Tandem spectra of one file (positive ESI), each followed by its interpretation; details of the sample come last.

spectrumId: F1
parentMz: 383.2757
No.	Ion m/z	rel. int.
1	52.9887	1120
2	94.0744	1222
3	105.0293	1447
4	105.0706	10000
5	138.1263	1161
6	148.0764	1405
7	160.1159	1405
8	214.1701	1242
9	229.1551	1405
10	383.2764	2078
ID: By mass alone: 105.0706 C8H9+. No formula scored well. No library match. RT = 571 s

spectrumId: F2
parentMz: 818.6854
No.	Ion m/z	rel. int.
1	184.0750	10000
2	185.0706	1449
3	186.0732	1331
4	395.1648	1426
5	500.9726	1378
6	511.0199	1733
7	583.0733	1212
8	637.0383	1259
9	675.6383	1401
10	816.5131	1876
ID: Tentatively the lipid PC O-38:2 (C46H90NO7P, [M+NH4]+). The selected precursor is its M+1 isotope peak. Confidence 0.62. RT = 434 s

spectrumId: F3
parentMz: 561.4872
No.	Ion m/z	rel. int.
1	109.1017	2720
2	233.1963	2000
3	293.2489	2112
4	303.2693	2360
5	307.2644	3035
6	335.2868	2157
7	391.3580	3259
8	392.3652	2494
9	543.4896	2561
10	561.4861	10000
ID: Tentative composition C36H65O4+. A better scan would help confirm this. Some main peaks are unassigned, so the spectrum may be mixed. RT = 431 s

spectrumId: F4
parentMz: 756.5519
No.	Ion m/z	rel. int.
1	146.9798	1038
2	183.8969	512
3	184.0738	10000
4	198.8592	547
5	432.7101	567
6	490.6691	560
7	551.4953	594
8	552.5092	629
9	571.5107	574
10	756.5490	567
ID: Likely formula C42H78NO8P ([M+H]+, ion C42H79NO8P+). Confidence 0.75. RT = 794 s.
Peak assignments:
- 756.5490 precursor
- 571.5107 C38H67O3+ (loss of C4H12NO5P)
- 184.0738 C5H15NO4P+

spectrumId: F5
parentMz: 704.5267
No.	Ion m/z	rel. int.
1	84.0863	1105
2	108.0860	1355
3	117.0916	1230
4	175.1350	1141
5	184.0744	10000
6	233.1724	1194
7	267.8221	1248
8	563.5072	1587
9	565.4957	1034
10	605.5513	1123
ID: Tentative composition C38H75NO8P+. Class: Glycerophospholipids. Confidence 0.75. RT = 567 s.
Peak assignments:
- 565.4957 C32H70O5P+ (loss of C6H5NO3)
- 563.5072 C36H67O4+ (loss of C2H8NO4P)
- 117.0916 C6H13O2+

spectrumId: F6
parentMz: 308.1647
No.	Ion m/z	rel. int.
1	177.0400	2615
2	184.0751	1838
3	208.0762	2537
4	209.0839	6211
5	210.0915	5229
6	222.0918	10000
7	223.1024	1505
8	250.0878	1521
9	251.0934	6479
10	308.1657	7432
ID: Likely formula C20H21NO2 ([M+H]+, ion C20H22NO2+). Confidence 0.80. RT = 375 s.
Peak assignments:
- 308.1657 precursor
- 250.0878 C16H12NO2+ (loss of C4H10)
- 222.0918 C15H12NO+ (loss of C5H10O)
- 210.0915 C14H12NO+ (loss of C6H10O)
- 208.0762 C14H10NO+ (loss of C6H12O)
- 184.0751 C12H10NO+ (loss of C8H12O)
Ranked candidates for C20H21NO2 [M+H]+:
- 5-butyl-2-(4-methoxyphenyl)-1H-indole-3-carbaldehyde, CCCCc1ccc2[nH]c(-c3ccc(OC)cc3)c(C=O)c2c1, p=0.14
- 5-butan-2-yl-2-(4-methoxyphenyl)-1H-indole-3-carbaldehyde, CCC(C)c1ccc2[nH]c(-c3ccc(OC)cc3)c(C=O)c2c1, p=0.04
- CCCn1c2cc(O)c(CC)cc2c2c3c(ccc21)C(=O)CC3, p=0.03
- something else, p=0.79

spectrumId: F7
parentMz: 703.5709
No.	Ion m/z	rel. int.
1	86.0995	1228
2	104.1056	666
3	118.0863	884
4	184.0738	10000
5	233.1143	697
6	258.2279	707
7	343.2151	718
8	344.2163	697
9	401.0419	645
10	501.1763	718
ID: Tentatively the lipid SM 34:1;O2 (C39H79N2O6P, [M+H]+). Confidence 0.55. RT = 473 s.
Peak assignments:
- 184.0738 C5H15NO4P+
- 118.0863 C5H12NO2+

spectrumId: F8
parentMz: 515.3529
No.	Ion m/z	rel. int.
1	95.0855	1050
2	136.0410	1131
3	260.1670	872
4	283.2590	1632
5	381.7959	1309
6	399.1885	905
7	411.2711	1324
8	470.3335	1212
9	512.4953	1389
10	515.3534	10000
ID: Mass differences fit CH3NO to 470.3335. By mass alone: 95.0855 C7H11+. No formula scored well. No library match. RT = 727 s

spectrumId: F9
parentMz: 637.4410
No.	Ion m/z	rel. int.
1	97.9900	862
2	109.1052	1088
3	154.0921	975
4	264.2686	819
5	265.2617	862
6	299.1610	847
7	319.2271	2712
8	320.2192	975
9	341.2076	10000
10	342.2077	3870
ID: Tentative composition C35H61N2O8+. Confidence 0.60. RT = 447 s.
Peak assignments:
- 342.2077 C21H28NO3+
- 341.2076 C17H29N2O5+
- 319.2271 C20H31O3+
- 299.1610 C14H23N2O5+
- 265.2617 C17H33N2+
- 264.2686 C18H34N+

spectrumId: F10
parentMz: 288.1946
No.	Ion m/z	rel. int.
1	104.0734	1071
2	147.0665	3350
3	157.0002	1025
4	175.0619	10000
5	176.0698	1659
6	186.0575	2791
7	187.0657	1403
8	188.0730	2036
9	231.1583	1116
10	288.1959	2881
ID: Tentative composition C18H26NO2+. RT = 474 s

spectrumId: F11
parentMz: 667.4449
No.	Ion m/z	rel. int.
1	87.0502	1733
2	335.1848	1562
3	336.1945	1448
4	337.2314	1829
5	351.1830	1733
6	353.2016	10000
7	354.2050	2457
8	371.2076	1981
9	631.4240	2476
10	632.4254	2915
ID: Mass differences fit 2 H2O to 631.4240. No formula scored well. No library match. RT = 358 s

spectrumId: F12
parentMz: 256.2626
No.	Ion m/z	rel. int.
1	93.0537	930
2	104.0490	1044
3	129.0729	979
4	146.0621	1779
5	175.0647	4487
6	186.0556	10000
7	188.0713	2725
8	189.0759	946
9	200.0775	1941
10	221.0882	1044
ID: No formula scored well. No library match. RT = 591 s

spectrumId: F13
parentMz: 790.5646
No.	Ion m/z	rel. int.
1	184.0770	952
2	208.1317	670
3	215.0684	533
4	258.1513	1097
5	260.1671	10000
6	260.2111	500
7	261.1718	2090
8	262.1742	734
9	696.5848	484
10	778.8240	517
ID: Tentative composition C42H81NO10P+. A better scan would help confirm this. Confidence 0.76. RT = 655 s.
Peak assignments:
- 215.0684 C6H16O6P+
- 208.1317 C12H18NO2+
- 184.0770 C12H10NO+

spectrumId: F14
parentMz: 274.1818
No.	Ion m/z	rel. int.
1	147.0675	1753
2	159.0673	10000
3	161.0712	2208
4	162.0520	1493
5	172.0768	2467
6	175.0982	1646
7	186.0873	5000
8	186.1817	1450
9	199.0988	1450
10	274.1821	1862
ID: Likely formula C17H23NO2 ([M+H]+, ion C17H24NO2+). Some main peaks are unassigned, so the spectrum may be mixed. RT = 361 s

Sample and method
Organism listed for the study: Homo sapiens
Acquired on: maXis
Preparation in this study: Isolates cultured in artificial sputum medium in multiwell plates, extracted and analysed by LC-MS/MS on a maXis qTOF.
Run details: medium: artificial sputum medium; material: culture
Data set: CF Strains ASM Media
